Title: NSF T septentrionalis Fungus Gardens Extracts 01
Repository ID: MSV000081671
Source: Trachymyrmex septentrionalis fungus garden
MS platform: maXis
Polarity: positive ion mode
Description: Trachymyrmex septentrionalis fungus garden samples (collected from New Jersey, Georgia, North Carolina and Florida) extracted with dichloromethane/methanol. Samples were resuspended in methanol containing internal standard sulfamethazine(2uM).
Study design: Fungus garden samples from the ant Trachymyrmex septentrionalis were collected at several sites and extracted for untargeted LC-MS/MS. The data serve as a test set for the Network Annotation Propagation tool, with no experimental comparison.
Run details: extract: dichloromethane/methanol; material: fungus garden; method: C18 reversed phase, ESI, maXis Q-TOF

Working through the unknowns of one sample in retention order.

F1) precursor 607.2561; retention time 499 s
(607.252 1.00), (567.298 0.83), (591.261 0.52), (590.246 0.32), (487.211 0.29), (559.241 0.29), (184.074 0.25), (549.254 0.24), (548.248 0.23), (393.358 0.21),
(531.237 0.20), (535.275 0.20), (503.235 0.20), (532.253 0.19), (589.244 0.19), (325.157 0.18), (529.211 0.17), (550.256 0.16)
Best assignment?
Losses from the precursor: H2O to 589.244, C6H6 to 529.211.

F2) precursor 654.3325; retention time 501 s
(581.240 1.00) [C29H43O8P2+ loss of C4H11N], (651.282 0.33), (637.304 0.27) [C33H51O8P2+ loss of NH3], (525.182 0.21) [C25H35O8P2+], (652.285 0.21), (393.084 0.18), (582.245 0.17), (638.313 0.12) [C33H52O8P2+•], (609.270 0.10), (583.253 0.08),
(337.022 0.08) [C11H15O8P2+], (592.263 0.06), (526.187 0.06), (594.275 0.05) [C30H46NO7P2+ loss of C3H8O], (581.326 0.05), (591.259 0.05), (561.219 0.04), (584.251 0.04)
Which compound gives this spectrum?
Best ion formula, uncertain: C33H54NO8P2+. This spectrum alone may not be enough to confirm it.
Chance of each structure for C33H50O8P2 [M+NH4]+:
  CC(C)(C)c1ccc(OP2(=O)OCC3(CO2)COP(=O)(Oc2ccc(C(C)(C)C)cc2C(C)(C)C)OC3)c(C(C)(C)C)c1, p=30%
  something else, p=70%

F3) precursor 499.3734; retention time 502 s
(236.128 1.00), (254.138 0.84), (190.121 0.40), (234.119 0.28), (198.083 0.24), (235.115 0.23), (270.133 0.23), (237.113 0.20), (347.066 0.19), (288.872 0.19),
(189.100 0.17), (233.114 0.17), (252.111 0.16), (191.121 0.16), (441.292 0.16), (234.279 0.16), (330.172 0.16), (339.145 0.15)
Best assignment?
The ion is C27H51N2O6+. This ion alone may not settle the call.

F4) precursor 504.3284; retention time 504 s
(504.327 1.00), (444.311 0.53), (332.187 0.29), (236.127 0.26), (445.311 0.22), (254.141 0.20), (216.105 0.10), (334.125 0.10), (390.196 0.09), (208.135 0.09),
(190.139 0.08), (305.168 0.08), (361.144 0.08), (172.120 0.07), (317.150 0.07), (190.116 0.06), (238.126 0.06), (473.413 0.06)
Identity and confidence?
The ion is C27H47NNaO6+. A better scan would help confirm this.

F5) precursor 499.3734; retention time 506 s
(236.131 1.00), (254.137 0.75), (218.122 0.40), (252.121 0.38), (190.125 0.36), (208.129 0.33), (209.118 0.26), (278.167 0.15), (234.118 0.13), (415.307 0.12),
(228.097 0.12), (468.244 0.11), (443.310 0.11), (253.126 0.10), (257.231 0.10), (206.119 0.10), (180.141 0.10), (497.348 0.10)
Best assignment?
Best ion formula, uncertain: C27H51N2O6+. This ion alone may not settle the call.

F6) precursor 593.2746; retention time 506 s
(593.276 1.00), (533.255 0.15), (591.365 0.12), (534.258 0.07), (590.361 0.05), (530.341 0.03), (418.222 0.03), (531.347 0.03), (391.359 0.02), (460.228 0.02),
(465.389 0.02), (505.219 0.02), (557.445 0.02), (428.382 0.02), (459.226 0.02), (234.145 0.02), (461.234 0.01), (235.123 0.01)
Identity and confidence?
Best ion formula, uncertain: C35H37N4O5+. A better scan would help confirm this.

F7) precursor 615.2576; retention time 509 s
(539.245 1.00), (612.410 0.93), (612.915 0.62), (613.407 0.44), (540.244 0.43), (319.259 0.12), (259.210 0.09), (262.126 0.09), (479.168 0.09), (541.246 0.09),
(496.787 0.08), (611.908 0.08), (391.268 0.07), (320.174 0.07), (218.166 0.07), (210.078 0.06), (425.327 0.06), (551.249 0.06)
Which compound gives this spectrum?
Best ion formula, uncertain: C35H36N4NaO5+. This ion alone may not settle the call. Much of the strong signal is not assigned to this ion.

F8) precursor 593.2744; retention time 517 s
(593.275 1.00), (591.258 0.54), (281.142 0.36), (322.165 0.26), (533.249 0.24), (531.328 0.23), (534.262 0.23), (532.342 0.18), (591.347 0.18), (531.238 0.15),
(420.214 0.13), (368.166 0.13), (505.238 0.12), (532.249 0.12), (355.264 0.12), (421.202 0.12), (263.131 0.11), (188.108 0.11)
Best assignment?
Best ion formula, uncertain: C35H37N4O5+. A better scan would help confirm this.

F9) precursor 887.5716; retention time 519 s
(887.567 1.00) [precursor], (272.170 0.05), (593.266 0.05) [C36H37N2O6+], (593.233 0.05), (603.539 0.04), (416.225 0.04) [C30H28N2+•], (469.232 0.04) [C26H33N2O6+], (578.486 0.04) [C43H62+•], (787.463 0.04), (603.316 0.04) [C34H43N4O6+],
(184.080 0.04), (537.361 0.04) [C37H47NO2+•], (667.473 0.03), (883.509 0.03), (250.802 0.03), (655.389 0.03) [C44H51N2O3+], (829.502 0.03) [C52H67N3O6+•], (205.122 0.03) [C13H17O2+]
Best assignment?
Best ion formula, uncertain: C55H75N4O6+. A better scan would help confirm this.
Chance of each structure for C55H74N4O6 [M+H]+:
  Bacteriochlorophyll B, CC=C1c2cc3[nH]c4c(c3C)C(=O)C(C(=O)OC)c4c3nc(cc4[nH]c(cc(n2)C1C)c(C(C)=O)c4C)C(C)C3CCC(=O)OCC=C(C)CCCC(C)CCCC(C)CCCC(C)C, p=12%
  something else, p=88%

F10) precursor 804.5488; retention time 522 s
(621.484 1.00), (622.489 0.66), (745.477 0.54) [C41H71NaO8P+ loss of C3H9N], (623.490 0.42), (804.550 0.41) [precursor], (599.486 0.39), (744.480 0.32), (263.235 0.31) [C16H32NaO+], (746.483 0.29) [C41H72NaO8P+•], (284.248 0.27),
(575.510 0.26), (600.508 0.25) [C33H72NNaO4P+], (341.175 0.21) [C21H25O4+], (397.191 0.21), (599.525 0.20), (502.326 0.20) [C24H50NNaO6P+], (745.583 0.19), (355.081 0.19)
Best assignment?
Best ion formula, uncertain: C44H80NNaO8P+. Likely class: Glycerophospholipids.

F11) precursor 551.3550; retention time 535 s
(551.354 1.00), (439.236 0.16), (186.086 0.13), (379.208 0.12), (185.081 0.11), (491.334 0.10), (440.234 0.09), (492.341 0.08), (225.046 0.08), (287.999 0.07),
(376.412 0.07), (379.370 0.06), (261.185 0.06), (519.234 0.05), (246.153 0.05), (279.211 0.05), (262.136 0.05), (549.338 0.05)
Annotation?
Best ion formula, uncertain: C29H52NaO8+. A better scan would help confirm this.

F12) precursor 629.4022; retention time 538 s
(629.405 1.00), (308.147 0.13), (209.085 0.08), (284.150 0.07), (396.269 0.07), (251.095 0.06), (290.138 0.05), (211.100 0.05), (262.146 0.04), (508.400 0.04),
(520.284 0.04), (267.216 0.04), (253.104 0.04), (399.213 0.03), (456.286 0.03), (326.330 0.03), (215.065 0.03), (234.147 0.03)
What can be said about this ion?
Best ion formula, uncertain: C35H58NaO8+. This ion alone may not settle the call.

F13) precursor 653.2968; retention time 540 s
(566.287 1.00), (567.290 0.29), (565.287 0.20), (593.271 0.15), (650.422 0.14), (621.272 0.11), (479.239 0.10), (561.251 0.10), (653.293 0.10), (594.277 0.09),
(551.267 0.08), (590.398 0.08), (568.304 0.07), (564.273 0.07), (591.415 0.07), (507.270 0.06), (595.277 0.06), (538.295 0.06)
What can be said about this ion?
Ion C37H41N4O7+, likely [M+H]+ of C37H40N4O7; structure open.

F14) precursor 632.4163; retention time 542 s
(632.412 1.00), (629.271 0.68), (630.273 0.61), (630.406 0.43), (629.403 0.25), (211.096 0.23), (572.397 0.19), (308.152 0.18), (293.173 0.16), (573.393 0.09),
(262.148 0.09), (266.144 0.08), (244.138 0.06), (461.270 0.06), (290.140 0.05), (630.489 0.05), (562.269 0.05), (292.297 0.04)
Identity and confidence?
Best ion formula, uncertain: C36H58NO8+. A better scan would help confirm this.

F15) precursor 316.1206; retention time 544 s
(260.058 1.00) [C13H11ClN3O+ loss of C4H8], (316.119 0.60) [precursor], (261.065 0.25), (262.057 0.25), (197.087 0.08), (217.034 0.07), (300.085 0.06), (218.038 0.06), (198.090 0.05), (263.082 0.05),
(232.067 0.05), (288.132 0.05), (202.051 0.04), (196.073 0.04), (231.125 0.04), (288.074 0.04), (273.063 0.03), (214.041 0.03)
Which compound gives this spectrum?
Tentatively Bumetrizole, Cc1cc(-n2nc3ccc(Cl)cc3n2)c(O)c(C(C)(C)C)c1 (C17H18ClN3O, [M+H]+). A better scan would help confirm this.
Chance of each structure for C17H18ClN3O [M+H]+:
  Bumetrizole, Cc1cc(-n2nc3ccc(Cl)cc3n2)c(O)c(C(C)(C)C)c1, p=58%
  something else, p=42%

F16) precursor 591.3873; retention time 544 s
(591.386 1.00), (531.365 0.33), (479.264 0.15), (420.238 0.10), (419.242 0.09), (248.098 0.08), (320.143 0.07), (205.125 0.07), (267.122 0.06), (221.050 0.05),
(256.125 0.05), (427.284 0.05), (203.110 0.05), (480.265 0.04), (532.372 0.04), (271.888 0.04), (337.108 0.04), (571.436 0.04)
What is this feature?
Best ion formula, uncertain: C32H56NaO8+. A better scan would help confirm this.

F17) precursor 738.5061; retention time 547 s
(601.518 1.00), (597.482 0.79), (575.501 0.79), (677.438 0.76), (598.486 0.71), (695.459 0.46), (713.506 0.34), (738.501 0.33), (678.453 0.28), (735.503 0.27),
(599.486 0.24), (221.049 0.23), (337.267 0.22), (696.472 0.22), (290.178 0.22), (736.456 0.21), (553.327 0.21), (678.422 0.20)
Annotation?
Best ion formula, uncertain: C41H73NO8P+.

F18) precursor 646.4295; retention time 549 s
(646.425 1.00), (586.406 0.20) [C33H57NNaO6+ loss of C2H4O2], (534.302 0.14) [C27H45NNaO8+], (474.278 0.12), (234.148 0.09) [C14H20NO2+], (644.419 0.07), (587.407 0.06), (280.158 0.06), (588.414 0.05), (535.306 0.05),
(281.149 0.05), (302.136 0.04) [C15H21NNaO4+], (526.379 0.03), (391.212 0.03) [C22H31O6+], (292.153 0.03), (216.136 0.03) [C12H19NNaO+], (318.167 0.03) [C16H25NNaO4+], (422.170 0.03)
What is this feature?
Ion C35H61NNaO8+, likely [M+Na]+ of C35H61NO8; structure open. A better scan would help confirm this.

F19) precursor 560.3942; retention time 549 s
(560.392 1.00) [precursor], (448.266 0.42) [C23H39NNaO6+], (177.089 0.12) [C9H14NaO2+], (449.271 0.11), (236.128 0.10) [C13H18NO3+], (500.364 0.08), (336.147 0.07), (181.125 0.05), (388.253 0.05), (276.116 0.05),
(446.240 0.04), (441.321 0.04) [C25H45O6+], (281.177 0.03), (450.271 0.03), (337.141 0.03), (445.708 0.03), (237.141 0.03), (309.211 0.03)
Best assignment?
Best ion formula, uncertain: C31H55NNaO6+. A better scan would help confirm this.

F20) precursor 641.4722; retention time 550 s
(280.154 1.00) [C15H22NO4+], (234.147 0.72), (262.145 0.42) [C18H18N2+•], (639.431 0.11), (477.309 0.10), (534.312 0.10), (176.147 0.09), (193.123 0.08) [C12H17O2+], (207.148 0.07), (251.133 0.07),
(204.141 0.07), (264.141 0.06), (235.148 0.06) [C18H19+], (329.114 0.06), (302.023 0.06), (390.192 0.06), (281.156 0.05), (184.078 0.05)
Best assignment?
Best ion formula, uncertain: C35H65N2O8+. This ion alone may not settle the call.

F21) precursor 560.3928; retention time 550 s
(560.390 1.00) [precursor], (448.266 0.38) [C23H39NNaO6+], (449.268 0.11), (236.127 0.10) [C13H18NO3+], (500.367 0.10), (336.144 0.08), (446.248 0.06), (388.247 0.06) [C21H35NNaO4+], (558.378 0.06), (182.127 0.05),
(276.124 0.04) [C15H18NO4+], (309.200 0.03), (503.337 0.03), (179.068 0.03) [C8H12NaO3+], (391.210 0.03) [C20H32NaO6+], (237.139 0.03), (208.135 0.03), (334.131 0.03)
Best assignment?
Ion C31H55NNaO6+, likely [M+Na]+ of C31H55NO6; structure open. A better scan would help confirm this.

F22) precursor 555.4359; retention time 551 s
(236.129 1.00) [C16H16N2+•], (181.122 0.18) [C11H17O2+], (237.128 0.12), (208.140 0.10), (334.136 0.07), (446.248 0.05), (179.075 0.05), (234.114 0.05), (494.415 0.04), (193.122 0.04) [C12H17O2+],
(552.641 0.04), (221.081 0.04), (252.127 0.04), (447.247 0.04), (386.235 0.04), (197.082 0.04), (553.268 0.03), (553.396 0.03)
What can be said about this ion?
Best ion formula, uncertain: C31H59N2O6+. This ion alone may not settle the call.

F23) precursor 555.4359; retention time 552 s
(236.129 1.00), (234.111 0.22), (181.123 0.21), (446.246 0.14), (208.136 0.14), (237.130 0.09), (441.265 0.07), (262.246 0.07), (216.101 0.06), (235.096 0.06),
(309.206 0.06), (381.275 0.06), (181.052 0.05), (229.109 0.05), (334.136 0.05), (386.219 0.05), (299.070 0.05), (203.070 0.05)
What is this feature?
Best ion formula, uncertain: C31H59N2O6+. This ion alone may not settle the call.

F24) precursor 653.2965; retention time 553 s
(579.259 1.00) [C34H35N4O5+ loss of C3H6O2], (653.300 0.31) [precursor], (580.262 0.28), (594.281 0.15) [C35H38N4O5+•], (621.271 0.14) [C36H37N4O6+ loss of CH4O], (535.269 0.14), (581.269 0.10), (480.257 0.10), (651.412 0.10), (622.278 0.09),
(536.272 0.09), (593.273 0.07) [C35H37N4O5+ loss of C2H4O2], (503.244 0.07), (591.389 0.07), (595.291 0.07) [C35H39N4O5+ loss of C2H2O2], (465.231 0.05) [C34H29N2+], (481.248 0.04) [C31H33N2O3+], (590.399 0.04)
Identity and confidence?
Ion C37H41N4O7+, likely [M+H]+ of C37H40N4O7; structure open.
Chance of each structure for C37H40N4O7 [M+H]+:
  C=Cc1c2[nH]c(c1C)C=C1N=C(C(=C(O)C(=O)OC)C3=NC(=CC4=NC(=C2)C(C)=C4CC)C(C)=C3C(=O)OC)C(CCC(=O)OC)C1C, p=12%
  something else, p=88%

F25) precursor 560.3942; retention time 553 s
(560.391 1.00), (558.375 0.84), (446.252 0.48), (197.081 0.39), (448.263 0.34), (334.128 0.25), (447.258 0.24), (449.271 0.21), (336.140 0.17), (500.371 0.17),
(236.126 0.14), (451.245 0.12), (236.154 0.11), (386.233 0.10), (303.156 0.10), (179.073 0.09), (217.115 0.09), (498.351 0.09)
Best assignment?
Best ion formula, uncertain: C31H55NNaO6+. A better scan would help confirm this.
